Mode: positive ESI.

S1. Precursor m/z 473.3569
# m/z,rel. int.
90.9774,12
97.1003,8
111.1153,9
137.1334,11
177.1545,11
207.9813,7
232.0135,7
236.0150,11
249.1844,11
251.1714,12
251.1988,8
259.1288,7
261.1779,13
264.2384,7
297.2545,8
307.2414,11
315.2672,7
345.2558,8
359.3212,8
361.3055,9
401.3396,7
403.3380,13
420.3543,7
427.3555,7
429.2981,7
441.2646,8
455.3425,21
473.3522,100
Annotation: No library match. No confident formula. By mass alone: 137.1334 C10H17+, 97.1003 C7H13+.

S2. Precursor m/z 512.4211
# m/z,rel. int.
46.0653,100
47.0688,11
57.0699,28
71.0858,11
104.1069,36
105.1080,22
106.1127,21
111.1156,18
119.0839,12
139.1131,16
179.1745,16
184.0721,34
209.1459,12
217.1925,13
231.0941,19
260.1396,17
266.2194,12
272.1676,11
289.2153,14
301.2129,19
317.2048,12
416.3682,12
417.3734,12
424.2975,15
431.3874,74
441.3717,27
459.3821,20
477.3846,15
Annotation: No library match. Formula candidates: C32H54N3O2+ (score 0.10, explains 61%). Losses from the precursor: H2O + NH3 to 477.3846. By mass alone: 111.1156 C8H15+, 104.1069 C5H14NO+, 71.0858 C5H11+, 57.0699 C4H9+, 46.0653 C2H8N+. Possible markers: 104.1069 (choline).

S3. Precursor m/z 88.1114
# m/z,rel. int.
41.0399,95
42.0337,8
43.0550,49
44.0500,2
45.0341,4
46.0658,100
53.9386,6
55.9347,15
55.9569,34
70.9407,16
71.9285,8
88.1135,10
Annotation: Tentative composition C5H14N+. This spectrum alone may not be enough to confirm it.

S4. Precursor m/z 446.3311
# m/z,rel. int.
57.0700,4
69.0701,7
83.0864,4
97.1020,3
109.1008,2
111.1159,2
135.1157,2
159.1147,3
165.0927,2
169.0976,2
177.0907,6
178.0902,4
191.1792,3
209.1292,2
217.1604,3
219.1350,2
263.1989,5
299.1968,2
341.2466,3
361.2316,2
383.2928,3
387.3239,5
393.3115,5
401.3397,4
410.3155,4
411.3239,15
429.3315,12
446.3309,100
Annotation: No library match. No confident formula. By mass alone: 111.1159 C8H15+, 109.1008 C8H13+, 97.1020 C7H13+, 83.0864 C6H11+, 69.0701 C5H9+, 57.0700 C4H9+.

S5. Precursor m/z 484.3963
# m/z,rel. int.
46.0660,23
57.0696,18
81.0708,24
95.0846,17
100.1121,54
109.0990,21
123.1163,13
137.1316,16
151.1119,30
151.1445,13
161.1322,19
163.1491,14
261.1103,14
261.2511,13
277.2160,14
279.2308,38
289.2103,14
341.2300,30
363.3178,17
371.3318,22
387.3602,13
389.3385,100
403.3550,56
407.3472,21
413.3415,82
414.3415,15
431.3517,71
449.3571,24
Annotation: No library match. Formula candidates: C28H54NO5+ (score 0.33, explains 80%). Losses from the precursor: H2O + NH3 to 449.3571. By mass alone: 163.1491 C12H19+, 161.1322 C12H17+, 123.1163 C9H15+, 100.1121 C6H14N+, 81.0708 C6H9+, 57.0696 C4H9+, 46.0660 C2H8N+.

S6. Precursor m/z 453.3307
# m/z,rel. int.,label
62.9811,6,
107.0495,2,
127.0852,3,
137.1319,2,
159.1167,3,
187.0359,100,C9H8NaO3+
188.0378,6,
193.1571,3,
227.2073,2,
306.2124,3,
371.3280,3,
381.3114,3,
382.3149,2,
390.3377,3,
435.3159,2,
453.3347,28,precursor
Annotation: Tentative composition C28H46NaO3+.
Possible structures for C28H46O3 [M+Na]+ (probability): Cc1cc(O)c(C=O)c2c1OC(C)(CCCC(C)CCCC(C)CCCC(C)C)CC2 18% | CC1=C(C)C2=C(CCC(C)(CCCC(C)CCCC(C)CCCC(C)C)O2)C(=O)C1=O 10% | Cc1c(O)cc2c(c1C=O)OC(C)(CCCC(C)CCCC(C)CCCC(C)C)CC2 7% | CC(=CCC1=C(O)C(C)=C(C)C(=O)C1=O)CCCC(C)CCCC(C)CCCC(C)C 6% | CC(=O)c1c(O)ccc2c1OC(C)(CCCC(C)CCCC(C)CCCC(C)C)CC2 5% | not listed 54%

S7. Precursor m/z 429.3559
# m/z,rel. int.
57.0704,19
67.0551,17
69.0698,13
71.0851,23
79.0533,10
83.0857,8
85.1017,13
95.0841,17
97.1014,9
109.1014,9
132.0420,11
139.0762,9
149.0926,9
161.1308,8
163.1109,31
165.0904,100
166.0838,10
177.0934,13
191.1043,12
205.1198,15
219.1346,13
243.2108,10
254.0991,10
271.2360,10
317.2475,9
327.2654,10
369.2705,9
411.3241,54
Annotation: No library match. No confident formula. By mass alone: 139.0762 C8H11O2+, 109.1014 C8H13+, 97.1014 C7H13+, 85.1017 C6H13+, 83.0857 C6H11+, 71.0851 C5H11+, 69.0698 C5H9+, 67.0551 C5H7+, 57.0704 C4H9+.

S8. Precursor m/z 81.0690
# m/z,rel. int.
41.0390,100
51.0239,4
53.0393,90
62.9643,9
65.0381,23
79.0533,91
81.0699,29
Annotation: The ion at 41.0390 would be the monomer if this is a proton-bound dimer. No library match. No confident formula. By mass alone: 65.0381 C5H5+, 53.0393 C4H5+, 41.0390 C3H5+.

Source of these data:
Organism or sample type: Homo sapiens
MS platform: 6545 Q-TOF LC/MS
Data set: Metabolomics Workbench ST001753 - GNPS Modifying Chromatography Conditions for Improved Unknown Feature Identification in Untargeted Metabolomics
Tags: GNPS
Accession: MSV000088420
